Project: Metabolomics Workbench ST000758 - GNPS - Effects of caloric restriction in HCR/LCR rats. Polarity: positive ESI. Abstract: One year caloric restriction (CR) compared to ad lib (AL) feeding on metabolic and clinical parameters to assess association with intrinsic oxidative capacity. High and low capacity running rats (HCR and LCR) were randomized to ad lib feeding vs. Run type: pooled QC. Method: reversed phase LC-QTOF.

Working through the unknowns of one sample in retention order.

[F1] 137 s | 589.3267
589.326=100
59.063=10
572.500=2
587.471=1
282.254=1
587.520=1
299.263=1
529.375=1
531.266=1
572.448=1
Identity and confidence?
Best ion formula, uncertain: C35H45N2O6+. This ion alone may not settle the call.

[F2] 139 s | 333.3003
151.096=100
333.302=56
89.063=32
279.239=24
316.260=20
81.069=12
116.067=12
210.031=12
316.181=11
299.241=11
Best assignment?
C19H41O4+; most likely C19H40O4 as [M+H]+. No structure assigned.

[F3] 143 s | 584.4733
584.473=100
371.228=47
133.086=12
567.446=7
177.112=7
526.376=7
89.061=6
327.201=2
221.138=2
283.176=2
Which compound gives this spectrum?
[M+NH4]+ of C30H62O9; a weak lead is CCCCCCCCCCCCCCOCCOCCOCCOCCOCCOCCOCCOCCO or something close to it.
Peak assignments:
- 584.473 precursor
- 567.446 C30H63O9+
- 371.228 C16H35O9+
- 327.201 C14H31O8+
- 177.112 C8H17O4+
- 133.086 C6H13O3+
- 89.061 C4H9O2+
Ranked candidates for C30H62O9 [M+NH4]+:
- CCCCCCCCCCCCCCOCCOCCOCCOCCOCCOCCOCCOCCO 39%
- CCCCCCCCCCCCC(C)OCCOCCOCCOCCOCCOCCOCCOCCO (in silico) 5%
- something else 56%

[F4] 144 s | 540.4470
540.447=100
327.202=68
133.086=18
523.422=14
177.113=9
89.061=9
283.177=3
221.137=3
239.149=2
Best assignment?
C28H62NO8+; most likely C28H58O8 as [M+NH4]+. No structure assigned.
Peak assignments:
- 540.447 precursor
- 523.422 C28H59O8+
- 327.202 C14H31O8+
Ranked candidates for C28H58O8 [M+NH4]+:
- CCCCCCCCCCCCCCOCCOCCOCCOCCOCCOCCOCCO 26%
- CCCCCCCCCCCCC(C)OCCOCCOCCOCCOCCOCCOCCO (in silico) 6%
- something else 68%

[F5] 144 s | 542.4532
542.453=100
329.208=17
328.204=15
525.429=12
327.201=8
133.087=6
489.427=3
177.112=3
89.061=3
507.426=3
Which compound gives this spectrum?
Best ion formula, uncertain: C28H62NO8+. What was isolated is the M+2 isotope of that ion.

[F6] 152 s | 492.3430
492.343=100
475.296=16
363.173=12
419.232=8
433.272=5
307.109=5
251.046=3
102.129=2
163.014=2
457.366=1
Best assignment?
Losses from the precursor: C3H9N to 433.272. Low-mass fragments fit 102.129 C6H16N+.

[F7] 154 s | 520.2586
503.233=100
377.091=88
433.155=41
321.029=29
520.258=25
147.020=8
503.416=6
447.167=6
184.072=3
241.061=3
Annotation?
Losses from the precursor: NH3 to 503.233. Candidate ion formulas, none certain: C28H39KN3O4+ 0.83. Top candidate: [M+K]+ of C28H39N3O4. Under C28H39KN3O4+: peaks explained: 503.233 C28H36KN2O4+, 447.167 C24H28KN2O4+, 433.155 C23H26KN2O4+, 377.091 C19H18KN2O4+, 321.029 C15H10KN2O4+, 147.020 C7H8KO+.

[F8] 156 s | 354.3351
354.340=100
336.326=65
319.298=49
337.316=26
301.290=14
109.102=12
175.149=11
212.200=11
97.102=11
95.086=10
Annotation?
Losses from the precursor: H2O to 336.326, H2O + NH3 to 319.298. Low-mass fragments fit 109.102 C8H13+, 97.102 C7H13+, 95.086 C7H11+.

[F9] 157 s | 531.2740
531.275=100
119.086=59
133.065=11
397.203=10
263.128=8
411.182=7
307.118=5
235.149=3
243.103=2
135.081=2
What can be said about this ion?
Best ion formula, uncertain: C33H39O6+. This ion alone may not settle the call.
Peak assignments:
- 531.275 precursor
- 411.182 C24H27O6+
- 397.203 C24H29O5+
- 307.118 C16H19O6+
- 263.128 C15H19O4+
- 235.149 C18H19+
- 133.065 C9H9O+
- 119.086 C9H11+

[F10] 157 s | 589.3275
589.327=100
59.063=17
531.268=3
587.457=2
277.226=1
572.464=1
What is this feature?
Best ion formula, uncertain: C35H45N2O6+. This ion alone may not settle the call.

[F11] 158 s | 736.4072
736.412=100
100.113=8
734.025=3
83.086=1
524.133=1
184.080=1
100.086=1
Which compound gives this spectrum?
Low-mass fragments fit 100.113 C6H14N+, 100.086 C4H10N3+, 83.086 C6H11+.

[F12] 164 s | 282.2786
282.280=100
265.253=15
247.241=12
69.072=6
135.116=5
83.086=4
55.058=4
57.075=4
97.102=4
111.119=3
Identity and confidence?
C18H36NO+; most likely C18H35NO as [M+H]+. No structure assigned.

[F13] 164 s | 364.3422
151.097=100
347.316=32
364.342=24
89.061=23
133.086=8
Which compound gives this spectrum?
[M+NH4]+ of C20H42O4; probably 2-[2-(2-tetradecoxyethoxy)ethoxy]ethanol, CCCCCCCCCCCCCCOCCOCCOCCO or a near isomer.
Peak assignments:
- 364.342 precursor
- 347.316 C20H43O4+
- 151.097 C6H15O4+
Ranked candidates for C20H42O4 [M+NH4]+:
- 2-[2-(2-tetradecoxyethoxy)ethoxy]ethanol, CCCCCCCCCCCCCCOCCOCCOCCO 72%
- something else 28%

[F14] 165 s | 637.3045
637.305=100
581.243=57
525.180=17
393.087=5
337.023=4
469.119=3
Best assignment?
Best ion formula, uncertain: C33H51O8P2+. This ion alone may not settle the call.
Peak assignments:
- 637.305 precursor
- 581.243 C29H43O8P2+
- 525.180 C25H35O8P2+
- 469.119 C21H27O8P2+
- 393.087 C15H23O8P2+
- 337.023 C11H15O8P2+

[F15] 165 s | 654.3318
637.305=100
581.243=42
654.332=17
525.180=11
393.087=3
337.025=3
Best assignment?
Tentatively CC(C)(C)c1ccc(OP2(=O)OCC3(CO2)COP(=O)(Oc2ccc(C(C)(C)C)cc2C(C)(C)C)OC3)c(C(C)(C)C)c1 (C33H50O8P2, [M+NH4]+).
Peak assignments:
- 654.332 precursor
- 637.305 C33H51O8P2+
- 581.243 C29H43O8P2+
- 525.180 C25H35O8P2+
Ranked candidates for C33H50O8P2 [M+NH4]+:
- CC(C)(C)c1ccc(OP2(=O)OCC3(CO2)COP(=O)(Oc2ccc(C(C)(C)C)cc2C(C)(C)C)OC3)c(C(C)(C)C)c1 63%
- something else 37%

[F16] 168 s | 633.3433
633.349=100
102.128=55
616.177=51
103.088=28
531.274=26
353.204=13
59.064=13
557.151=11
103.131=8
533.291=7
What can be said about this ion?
Low-mass fragments fit 103.088 C4H11N2O+, 102.128 C6H16N+.

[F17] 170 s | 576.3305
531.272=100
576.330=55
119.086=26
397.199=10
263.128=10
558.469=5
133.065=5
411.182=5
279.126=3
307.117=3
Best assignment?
Losses from the precursor: C2H7N to 531.272. Low-mass fragments fit 119.086 C9H11+.

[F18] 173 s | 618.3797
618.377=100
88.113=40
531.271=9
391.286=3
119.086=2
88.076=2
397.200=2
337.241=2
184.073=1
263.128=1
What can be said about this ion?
Low-mass fragments fit 119.086 C9H11+, 88.076 C4H10NO+.

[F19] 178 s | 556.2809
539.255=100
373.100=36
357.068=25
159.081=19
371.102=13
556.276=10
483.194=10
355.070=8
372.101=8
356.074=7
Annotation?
Losses from the precursor: NH3 to 539.255. Candidate ion formulas, none certain: C30H42N3O5S+ 0.13.

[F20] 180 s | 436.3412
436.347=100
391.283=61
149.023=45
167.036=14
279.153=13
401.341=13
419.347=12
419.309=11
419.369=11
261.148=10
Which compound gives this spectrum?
Losses from the precursor: C2H7N to 391.283.

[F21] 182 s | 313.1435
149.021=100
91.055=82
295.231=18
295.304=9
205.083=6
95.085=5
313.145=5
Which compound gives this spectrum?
Composition C19H21O4+; not identified further. A better scan would help confirm this.

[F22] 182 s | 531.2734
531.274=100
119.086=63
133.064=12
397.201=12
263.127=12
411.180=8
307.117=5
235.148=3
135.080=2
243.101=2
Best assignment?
Best ion formula, uncertain: C33H39O6+. This ion alone may not settle the call.
Peak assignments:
- 531.274 precursor
- 411.180 C24H27O6+
- 397.201 C24H29O5+
- 307.117 C16H19O6+
- 263.127 C15H19O4+
- 235.148 C18H19+
- 133.064 C9H9O+
- 119.086 C9H11+

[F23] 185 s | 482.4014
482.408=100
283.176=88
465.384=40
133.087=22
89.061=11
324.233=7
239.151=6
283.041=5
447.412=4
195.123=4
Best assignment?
C25H56NO7+; most likely C25H52O7 as [M+NH4]+. No structure assigned. A better scan would help confirm this.
Peak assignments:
- 482.408 precursor
- 283.176 C12H27O7+
- 239.151 C10H23O6+
- 195.123 C8H19O5+
Ranked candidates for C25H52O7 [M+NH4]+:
- CCCCCCCCCCCCCOCCOCCOCCOCCOCCOCCO 18%
- CCCCCCCCCCCC(C)OCCOCCOCCOCCOCCOCCO (in silico) 7%
- something else 75%

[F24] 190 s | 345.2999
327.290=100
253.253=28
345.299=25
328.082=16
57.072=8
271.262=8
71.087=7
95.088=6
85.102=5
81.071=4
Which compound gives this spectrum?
Tentatively the lipid MG 17:0 (C20H40O4, [M+H]+).
Peak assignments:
- 345.299 precursor
- 327.290 C20H39O3+
- 271.262 C17H35O2+
- 253.253 C17H33O+
- 85.102 C6H13+

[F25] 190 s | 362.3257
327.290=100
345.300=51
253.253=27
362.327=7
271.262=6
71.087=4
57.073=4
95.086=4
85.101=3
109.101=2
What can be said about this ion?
Likely the lipid MG 17:0 (C20H40O4, [M+NH4]+).
Peak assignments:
- 362.327 precursor
- 345.300 C20H41O4+
- 327.290 C20H39O3+
- 271.262 C17H35O2+
- 253.253 C17H33O+
- 71.087 C5H11+

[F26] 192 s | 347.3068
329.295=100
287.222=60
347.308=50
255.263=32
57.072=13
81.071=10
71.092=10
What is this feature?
Best ion formula, uncertain: C20H41O4+. What was isolated is the M+2 isotope of that ion.

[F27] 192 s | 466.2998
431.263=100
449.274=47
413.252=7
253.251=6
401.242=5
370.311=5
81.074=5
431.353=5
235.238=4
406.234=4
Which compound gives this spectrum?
Losses from the precursor: NH3 to 449.274, H2O + NH3 to 431.263. Candidate ion formulas, none certain: C22H44NO9+ 0.75. Top candidate: [M+NH4]+ of C22H40O9. Under C22H44NO9+: main product ions: 449.274 C22H41O9+, 431.263 C22H39O8+, 413.252 C22H37O7+.

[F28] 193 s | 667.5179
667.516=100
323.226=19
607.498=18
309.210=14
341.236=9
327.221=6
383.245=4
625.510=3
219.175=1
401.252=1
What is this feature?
Losses from the precursor: C2H2O to 625.510, C2H4O2 to 607.498.

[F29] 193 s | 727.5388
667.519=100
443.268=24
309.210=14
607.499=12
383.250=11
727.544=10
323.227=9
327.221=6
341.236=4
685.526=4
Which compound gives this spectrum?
Losses from the precursor: C2H4O2 to 667.519. Candidate ion formulas, none certain: C40H76N2O7P+ 0.27.

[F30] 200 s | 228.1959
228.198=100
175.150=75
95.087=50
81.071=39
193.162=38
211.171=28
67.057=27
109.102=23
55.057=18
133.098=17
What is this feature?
Composition C13H26NO2+; not identified further. A better scan would help confirm this.

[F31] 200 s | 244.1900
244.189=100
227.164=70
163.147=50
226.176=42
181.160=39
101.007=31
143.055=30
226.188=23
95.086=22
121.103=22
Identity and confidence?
Composition C13H26NO3+; not identified further.

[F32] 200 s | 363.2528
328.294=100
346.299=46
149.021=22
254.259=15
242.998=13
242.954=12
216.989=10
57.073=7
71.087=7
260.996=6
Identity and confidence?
Best ion formula, uncertain: C22H35O4+. Some main peaks are unassigned, so the spectrum may be mixed.

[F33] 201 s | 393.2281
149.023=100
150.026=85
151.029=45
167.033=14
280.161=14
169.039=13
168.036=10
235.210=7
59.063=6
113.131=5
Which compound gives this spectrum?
Best ion formula, uncertain: C22H33O6+. A better scan would help confirm this.

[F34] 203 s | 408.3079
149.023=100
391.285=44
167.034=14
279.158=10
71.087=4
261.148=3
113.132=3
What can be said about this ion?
C24H42NO4+; most likely C24H38O4 as [M+NH4]+. No structure assigned.
Peak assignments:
- 391.285 C24H39O4+
- 279.158 C16H23O4+
- 167.034 C8H7O4+
- 149.023 C8H5O3+
Ranked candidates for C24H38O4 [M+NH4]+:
- Bis(2-ethylhexyl) terephthalate, CCCCC(CC)COC(=O)c1ccc(C(=O)OCC(CC)CCCC)cc1 30%
- bis(2-ethylhexyl) benzene-1,3-dicarboxylate, CCCCC(CC)COC(=O)c1cccc(C(=O)OCC(CC)CCCC)c1 9%
- dioctyl benzene-1,4-dicarboxylate, CCCCCCCCOC(=O)c1ccc(C(=O)OCCCCCCCC)cc1 6%
- bis(6-methylheptyl) benzene-1,3-dicarboxylate, CC(C)CCCCCOC(=O)c1cccc(C(=O)OCCCCCC(C)C)c1 4%
- dioctyl benzene-1,3-dicarboxylate, CCCCCCCCOC(=O)c1cccc(C(=O)OCCCCCCCC)c1 4%
- something else 47%
